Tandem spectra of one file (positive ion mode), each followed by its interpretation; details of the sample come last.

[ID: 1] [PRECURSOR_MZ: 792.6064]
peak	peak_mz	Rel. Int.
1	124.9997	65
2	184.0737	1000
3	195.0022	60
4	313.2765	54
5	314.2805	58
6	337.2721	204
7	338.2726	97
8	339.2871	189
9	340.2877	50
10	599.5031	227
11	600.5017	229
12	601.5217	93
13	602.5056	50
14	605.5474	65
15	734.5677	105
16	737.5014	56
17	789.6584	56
Tentatively the lipid PS O-37:0 (C43H86NO9P, [M+H]+). Observed at 12.4 min.
Assigned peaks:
- 337.2721 = C21H37O3+
- 339.2871 = C21H39O3+
- 605.5474 = C39H73O4+
- 734.5677 = C40H81NO8P+ loss of C3H6O

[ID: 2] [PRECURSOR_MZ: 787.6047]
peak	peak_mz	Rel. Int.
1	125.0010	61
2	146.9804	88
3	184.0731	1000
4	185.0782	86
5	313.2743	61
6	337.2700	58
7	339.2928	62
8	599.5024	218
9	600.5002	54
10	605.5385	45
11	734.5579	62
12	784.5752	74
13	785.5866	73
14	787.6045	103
Tentative composition C44H85NO8P+. Class: Glycerophospholipids. What was isolated is the M+1 isotope of that ion. Observed at 12.5 min.

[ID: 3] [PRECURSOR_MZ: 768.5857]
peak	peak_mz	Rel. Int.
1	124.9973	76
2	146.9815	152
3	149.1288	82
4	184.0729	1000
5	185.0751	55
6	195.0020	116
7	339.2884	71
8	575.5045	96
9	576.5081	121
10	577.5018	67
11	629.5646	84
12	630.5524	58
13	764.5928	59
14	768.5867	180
Tentative composition C44H83NO7P+. A better scan would help confirm this. Observed at 12.6 min.
Assigned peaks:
- 339.2884 = C21H39O3+
- 575.5045 = C37H67O4+
- 576.5081 = C33H71NO4P+
- 630.5524 = C37H77NO4P+
- 768.5867 = C44H83NO7P+ precursor

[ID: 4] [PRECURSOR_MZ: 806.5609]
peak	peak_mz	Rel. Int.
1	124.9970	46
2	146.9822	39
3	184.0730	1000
Likely formula C46H80NO8P ([M+H]+, ion C46H81NO8P+). Observed at 12.6 min.

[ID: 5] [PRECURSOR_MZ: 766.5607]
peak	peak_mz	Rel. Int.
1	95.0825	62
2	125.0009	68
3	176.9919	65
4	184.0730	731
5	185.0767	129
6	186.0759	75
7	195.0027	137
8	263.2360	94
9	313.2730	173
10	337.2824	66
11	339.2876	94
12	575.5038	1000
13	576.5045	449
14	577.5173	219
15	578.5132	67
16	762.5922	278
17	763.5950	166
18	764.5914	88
Tentative composition C40H81NO10P+. A better scan would help confirm this. Observed at 12.7 min.
Assigned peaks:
- 263.2360 = C18H31O+
- 313.2730 = C19H37O3+
- 339.2876 = C21H39O3+
- 575.5038 = C37H67O4+
- 577.5173 = C37H69O4+
- 578.5132 = C36H68NO4+

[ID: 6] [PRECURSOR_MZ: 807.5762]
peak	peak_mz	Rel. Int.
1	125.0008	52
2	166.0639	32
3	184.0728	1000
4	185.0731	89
Tentatively the lipid PC 38:6 (C46H80NO8P, [M+H]+). What was isolated is the M+1 isotope of that ion. Observed at 12.9 min.

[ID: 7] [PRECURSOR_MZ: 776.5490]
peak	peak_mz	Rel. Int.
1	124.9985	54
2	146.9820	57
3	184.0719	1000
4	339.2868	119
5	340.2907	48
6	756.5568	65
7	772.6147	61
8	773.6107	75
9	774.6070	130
Tentative composition C41H79NO10P+. A better scan would help confirm this. Observed at 12.9 min.
Assigned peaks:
- 339.2868 = C21H39O3+

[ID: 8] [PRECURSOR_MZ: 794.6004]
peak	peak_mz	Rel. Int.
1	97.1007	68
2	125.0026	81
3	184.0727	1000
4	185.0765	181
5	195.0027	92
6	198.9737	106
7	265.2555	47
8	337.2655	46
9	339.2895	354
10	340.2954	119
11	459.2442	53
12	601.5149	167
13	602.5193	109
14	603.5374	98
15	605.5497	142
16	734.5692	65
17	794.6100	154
Likely formula C46H84NO7P ([M+H]+, ion C46H85NO7P+). A better scan would help confirm this. Observed at 12.9 min.
Assigned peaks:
- 97.1007 = C7H13+
- 339.2895 = C21H39O3+
- 601.5149 = C39H69O4+
- 603.5374 = C39H71O4+
- 605.5497 = C39H73O4+
- 794.6100 = C46H85NO7P+ precursor

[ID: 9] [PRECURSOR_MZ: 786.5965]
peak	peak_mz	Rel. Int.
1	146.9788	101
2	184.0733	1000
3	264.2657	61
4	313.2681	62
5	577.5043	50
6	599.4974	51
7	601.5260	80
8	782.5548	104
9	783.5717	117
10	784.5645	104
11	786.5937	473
Tentative composition C44H85NO8P+. Observed at 13.2 min.
Assigned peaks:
- 264.2657 = C18H34N+
- 786.5937 = C44H85NO8P+ precursor

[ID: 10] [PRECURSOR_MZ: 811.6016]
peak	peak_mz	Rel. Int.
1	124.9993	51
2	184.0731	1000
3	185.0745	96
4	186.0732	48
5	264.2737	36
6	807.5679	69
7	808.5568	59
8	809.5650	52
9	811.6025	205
Probably PC 38:4, C46H84NO8P, as [M+H]+. What was isolated is the M+1 isotope of that ion. Observed at 13.3 min.

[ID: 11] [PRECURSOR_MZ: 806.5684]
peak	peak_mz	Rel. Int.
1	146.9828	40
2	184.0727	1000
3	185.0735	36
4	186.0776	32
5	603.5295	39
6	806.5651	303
Likely formula C46H80NO8P ([M+H]+, ion C46H81NO8P+). Class: Glycerophospholipids. A better scan would help confirm this. Observed at 13.8 min.
Assigned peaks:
- 146.9828 = C4H4O4P+
- 806.5651 = C46H81NO8P+ precursor

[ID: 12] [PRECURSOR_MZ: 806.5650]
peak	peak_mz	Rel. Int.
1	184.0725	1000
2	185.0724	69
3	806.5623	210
Likely formula C46H80NO8P ([M+H]+, ion C46H81NO8P+). Class: Glycerophospholipids. A better scan would help confirm this. Observed at 13.8 min.

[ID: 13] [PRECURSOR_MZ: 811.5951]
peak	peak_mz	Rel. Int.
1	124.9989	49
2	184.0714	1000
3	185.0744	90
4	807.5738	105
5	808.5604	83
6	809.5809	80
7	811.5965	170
Tentative composition C45H84N2O8P+. This ion alone may not settle the call. Observed at 13.9 min.

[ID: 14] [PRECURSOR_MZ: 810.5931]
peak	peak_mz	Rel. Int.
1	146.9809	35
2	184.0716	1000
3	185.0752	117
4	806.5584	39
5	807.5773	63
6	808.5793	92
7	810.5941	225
Likely formula C46H84NO8P ([M+H]+, ion C46H85NO8P+). A better scan would help confirm this. Observed at 14.0 min.

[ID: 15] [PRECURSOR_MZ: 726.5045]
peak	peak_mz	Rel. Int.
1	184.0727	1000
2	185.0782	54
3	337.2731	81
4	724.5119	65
Probably PC 32:4, C40H72NO8P, as [M+H]+. Observed at 14.2 min.
Assigned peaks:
- 337.2731 = C21H37O3+

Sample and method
Organism: Homo sapiens
Mass spectrometer: maXis
Sample: material: lung tissue; clinical group: cystic fibrosis; extract: ethyl acetate:methanol:water 2:2:1
Project: Cystic Fibrosis Human lung tissue
